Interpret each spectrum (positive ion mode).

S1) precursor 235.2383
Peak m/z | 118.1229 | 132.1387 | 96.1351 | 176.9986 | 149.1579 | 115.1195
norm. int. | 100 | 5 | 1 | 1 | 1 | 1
ion | C6H16NO+ | C7H18NO+ | - | - | - | -
-> Tentative composition C12H31N2O2+. RT 29.6 min.

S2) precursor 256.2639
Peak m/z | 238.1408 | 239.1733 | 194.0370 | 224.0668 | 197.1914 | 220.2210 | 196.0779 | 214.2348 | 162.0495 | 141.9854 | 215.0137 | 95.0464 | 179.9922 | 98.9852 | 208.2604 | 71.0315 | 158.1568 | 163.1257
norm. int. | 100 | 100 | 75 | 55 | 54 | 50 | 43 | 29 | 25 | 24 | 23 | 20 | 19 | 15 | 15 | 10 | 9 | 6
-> Tentative composition C16H34NO+. Much of the strong signal is not assigned to this ion. RT 29.6 min.

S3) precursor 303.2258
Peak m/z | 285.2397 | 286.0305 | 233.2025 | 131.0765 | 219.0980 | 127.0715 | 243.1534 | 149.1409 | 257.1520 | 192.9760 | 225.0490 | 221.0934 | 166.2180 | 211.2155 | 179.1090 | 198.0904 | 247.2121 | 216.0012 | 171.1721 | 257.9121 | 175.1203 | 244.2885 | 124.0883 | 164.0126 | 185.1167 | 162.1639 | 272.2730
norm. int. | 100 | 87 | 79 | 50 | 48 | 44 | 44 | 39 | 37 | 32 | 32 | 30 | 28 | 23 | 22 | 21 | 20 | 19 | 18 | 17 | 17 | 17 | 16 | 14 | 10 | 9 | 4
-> Tentative composition C13H32N2NaO4+. Another ion of the same compound would help confirm this. Much of the strong signal is not assigned to this ion. RT 29.7 min.

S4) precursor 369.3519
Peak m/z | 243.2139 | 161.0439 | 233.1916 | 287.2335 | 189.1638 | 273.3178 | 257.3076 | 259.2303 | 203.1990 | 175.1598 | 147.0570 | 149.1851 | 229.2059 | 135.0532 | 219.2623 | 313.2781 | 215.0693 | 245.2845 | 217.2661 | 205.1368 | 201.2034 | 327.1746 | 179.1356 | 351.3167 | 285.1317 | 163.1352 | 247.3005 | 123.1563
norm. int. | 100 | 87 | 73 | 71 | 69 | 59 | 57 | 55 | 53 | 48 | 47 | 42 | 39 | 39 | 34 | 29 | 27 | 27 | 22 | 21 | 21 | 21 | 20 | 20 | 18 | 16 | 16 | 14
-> Ion formula C27H45+; adduct and structure open. A better scan would help confirm this. Much of the strong signal is not assigned to this ion. RT 29.7 min.

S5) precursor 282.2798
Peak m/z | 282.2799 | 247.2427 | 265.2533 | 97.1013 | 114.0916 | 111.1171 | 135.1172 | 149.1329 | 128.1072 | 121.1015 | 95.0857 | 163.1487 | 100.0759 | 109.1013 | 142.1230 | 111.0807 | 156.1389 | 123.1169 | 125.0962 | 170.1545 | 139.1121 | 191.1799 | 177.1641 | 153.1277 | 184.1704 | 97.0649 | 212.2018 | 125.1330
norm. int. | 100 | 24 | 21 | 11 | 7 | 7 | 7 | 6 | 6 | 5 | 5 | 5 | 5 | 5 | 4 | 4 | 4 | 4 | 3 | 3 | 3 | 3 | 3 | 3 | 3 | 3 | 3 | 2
ion | C18H36NO+ precursor | C18H31+ (loss of H2O + NH3) | C18H33O+ (loss of NH3) | C7H13+ | C6H12NO+ | C8H15+ | C10H15+ | C11H17+ | C7H14NO+ | C9H13+ | C7H11+ | - | C5H10NO+ | C8H13+ | C8H16NO+ | C7H11O+ | C9H18NO+ | C9H15+ | C8H13O+ | C10H20NO+ | C9H15O+ | - | - | C10H17O+ | C11H22NO+ (loss of C7H14) | C6H9O+ | C13H26NO+ (loss of C5H10) | C9H17+
-> Tentatively the lipid FA 18:1 amide (C18H35NO, [M+H]+). RT 29.7 min.

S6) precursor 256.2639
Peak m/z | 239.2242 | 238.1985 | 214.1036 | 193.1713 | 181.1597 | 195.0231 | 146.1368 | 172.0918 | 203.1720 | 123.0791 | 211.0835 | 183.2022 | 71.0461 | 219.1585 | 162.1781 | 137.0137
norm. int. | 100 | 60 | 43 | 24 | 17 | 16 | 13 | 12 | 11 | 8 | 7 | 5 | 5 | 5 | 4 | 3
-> Tentative composition C16H34NO+. Much of the strong signal is not assigned to this ion. RT 29.8 min.

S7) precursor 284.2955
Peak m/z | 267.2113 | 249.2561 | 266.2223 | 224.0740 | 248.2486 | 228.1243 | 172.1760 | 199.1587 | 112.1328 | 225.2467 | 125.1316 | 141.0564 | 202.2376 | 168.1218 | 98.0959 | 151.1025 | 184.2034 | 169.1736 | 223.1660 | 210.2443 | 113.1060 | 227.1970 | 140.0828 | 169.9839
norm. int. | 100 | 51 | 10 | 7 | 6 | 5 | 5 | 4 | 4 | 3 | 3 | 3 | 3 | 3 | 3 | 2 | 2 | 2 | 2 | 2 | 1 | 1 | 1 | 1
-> Tentative composition C18H38NO+. Much of the strong signal is not assigned to this ion. RT 29.9 min.

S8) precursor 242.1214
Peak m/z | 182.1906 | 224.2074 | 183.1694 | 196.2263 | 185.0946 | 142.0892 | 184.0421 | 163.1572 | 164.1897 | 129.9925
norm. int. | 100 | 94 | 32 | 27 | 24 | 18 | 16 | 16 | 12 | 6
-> Tentative composition C12H20NO2S+. A better scan would help confirm this. Much of the strong signal is not assigned to this ion. RT 29.9 min.

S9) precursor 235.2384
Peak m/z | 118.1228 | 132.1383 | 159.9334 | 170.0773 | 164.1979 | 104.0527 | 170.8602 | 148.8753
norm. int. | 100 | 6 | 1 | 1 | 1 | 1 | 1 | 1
ion | C6H16NO+ | C7H18NO+ | - | - | - | - | - | -
-> Tentative composition C12H31N2O2+. RT 30.0 min.

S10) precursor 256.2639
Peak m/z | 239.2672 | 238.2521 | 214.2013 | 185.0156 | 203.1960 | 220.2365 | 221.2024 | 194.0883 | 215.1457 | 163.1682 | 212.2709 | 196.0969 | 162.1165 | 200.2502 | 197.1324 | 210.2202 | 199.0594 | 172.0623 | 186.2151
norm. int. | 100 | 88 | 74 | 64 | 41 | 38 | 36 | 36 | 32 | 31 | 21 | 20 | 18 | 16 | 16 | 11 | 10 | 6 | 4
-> Tentative composition C16H34NO+. Much of the strong signal is not assigned to this ion. RT 30.0 min.

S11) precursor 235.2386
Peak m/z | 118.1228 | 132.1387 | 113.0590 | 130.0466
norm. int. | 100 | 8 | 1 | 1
ion | C6H16NO+ | C7H18NO+ | - | -
-> Tentative composition C12H31N2O2+. RT 30.1 min.

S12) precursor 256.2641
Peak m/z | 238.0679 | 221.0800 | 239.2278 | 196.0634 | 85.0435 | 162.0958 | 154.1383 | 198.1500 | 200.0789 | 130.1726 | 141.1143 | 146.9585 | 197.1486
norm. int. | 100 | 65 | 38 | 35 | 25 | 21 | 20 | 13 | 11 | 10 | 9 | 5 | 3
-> Tentative composition C16H34NO+. A better scan would help confirm this. Much of the strong signal is not assigned to this ion. RT 30.2 min.

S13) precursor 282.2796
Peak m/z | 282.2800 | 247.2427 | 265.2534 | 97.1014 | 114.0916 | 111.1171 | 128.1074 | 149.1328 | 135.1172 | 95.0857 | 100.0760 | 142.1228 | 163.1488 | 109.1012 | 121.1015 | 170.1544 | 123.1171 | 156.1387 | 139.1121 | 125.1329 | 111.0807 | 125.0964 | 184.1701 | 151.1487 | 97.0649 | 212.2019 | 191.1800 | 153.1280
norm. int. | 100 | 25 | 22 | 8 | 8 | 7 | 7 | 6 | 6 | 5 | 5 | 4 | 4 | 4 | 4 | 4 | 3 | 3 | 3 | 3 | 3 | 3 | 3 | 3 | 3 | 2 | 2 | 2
ion | C18H36NO+ precursor | C18H31+ (loss of H2O + NH3) | C18H33O+ (loss of NH3) | C7H13+ | C6H12NO+ | C8H15+ | C7H14NO+ | C11H17+ | C10H15+ | C7H11+ | C5H10NO+ | C8H16NO+ | - | C8H13+ | C9H13+ | C10H20NO+ | C9H15+ | C9H18NO+ | C9H15O+ | C9H17+ | C7H11O+ | C8H13O+ | C11H22NO+ (loss of C7H14) | C11H19+ | C6H9O+ | C13H26NO+ (loss of C5H10) | - | C10H17O+
-> Tentatively the lipid FA 18:1 amide (C18H35NO, [M+H]+). RT 30.2 min.

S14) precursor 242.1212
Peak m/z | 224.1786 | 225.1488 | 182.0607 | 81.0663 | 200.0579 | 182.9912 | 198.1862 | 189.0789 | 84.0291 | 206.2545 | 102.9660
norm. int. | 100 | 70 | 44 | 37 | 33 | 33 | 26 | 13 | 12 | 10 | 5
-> Tentative composition C12H20NO2S+. A better scan would help confirm this. Much of the strong signal is not assigned to this ion. RT 30.3 min.

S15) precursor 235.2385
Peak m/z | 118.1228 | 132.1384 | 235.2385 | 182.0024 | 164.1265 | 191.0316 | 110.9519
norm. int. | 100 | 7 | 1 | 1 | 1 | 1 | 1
ion | C6H16NO+ | C7H18NO+ | C12H31N2O2+ precursor | - | - | - | -
-> Tentative composition C12H31N2O2+. RT 30.3 min.

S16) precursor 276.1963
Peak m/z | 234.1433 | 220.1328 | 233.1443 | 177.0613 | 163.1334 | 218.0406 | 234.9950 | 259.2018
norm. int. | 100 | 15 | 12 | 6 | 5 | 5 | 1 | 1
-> Ion formula C17H26NO2+; adduct and structure open. A better scan would help confirm this. Much of the strong signal is not assigned to this ion. RT 30.3 min.

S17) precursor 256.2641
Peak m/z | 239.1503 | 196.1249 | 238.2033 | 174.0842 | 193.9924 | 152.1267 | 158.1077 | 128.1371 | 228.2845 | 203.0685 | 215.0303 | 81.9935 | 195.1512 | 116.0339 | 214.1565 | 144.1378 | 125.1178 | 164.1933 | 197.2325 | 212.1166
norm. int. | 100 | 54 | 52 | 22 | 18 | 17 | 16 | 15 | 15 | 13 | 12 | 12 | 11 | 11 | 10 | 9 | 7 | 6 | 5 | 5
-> Tentative composition C16H34NO+. A better scan would help confirm this. Much of the strong signal is not assigned to this ion. RT 30.3 min.

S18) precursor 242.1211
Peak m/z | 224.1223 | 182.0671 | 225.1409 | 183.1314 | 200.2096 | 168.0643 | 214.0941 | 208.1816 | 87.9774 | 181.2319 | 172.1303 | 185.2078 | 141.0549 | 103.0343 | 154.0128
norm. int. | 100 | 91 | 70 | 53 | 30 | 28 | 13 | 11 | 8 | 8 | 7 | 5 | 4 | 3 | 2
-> Tentative composition C12H20NO2S+. A better scan would help confirm this. Much of the strong signal is not assigned to this ion. RT 30.4 min.

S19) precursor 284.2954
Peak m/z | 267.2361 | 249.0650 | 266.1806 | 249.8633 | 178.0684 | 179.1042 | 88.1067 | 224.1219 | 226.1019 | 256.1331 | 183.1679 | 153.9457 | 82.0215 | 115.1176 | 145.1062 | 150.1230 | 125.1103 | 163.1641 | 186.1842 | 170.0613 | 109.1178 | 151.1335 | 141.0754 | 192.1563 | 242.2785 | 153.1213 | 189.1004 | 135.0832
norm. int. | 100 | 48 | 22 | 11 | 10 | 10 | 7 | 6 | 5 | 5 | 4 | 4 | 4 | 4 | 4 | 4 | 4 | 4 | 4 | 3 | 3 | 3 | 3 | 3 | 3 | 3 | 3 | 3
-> Tentative composition C18H38NO+. Much of the strong signal is not assigned to this ion. RT 30.6 min.

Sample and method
Organism: Homo sapiens
Acquired on: LTQ Orbitrap Velos
Treatment: SARS-CoV-2 infection (USA-WA1/2020)
Strain: HEK293T-ACE2
Material: cells
Title: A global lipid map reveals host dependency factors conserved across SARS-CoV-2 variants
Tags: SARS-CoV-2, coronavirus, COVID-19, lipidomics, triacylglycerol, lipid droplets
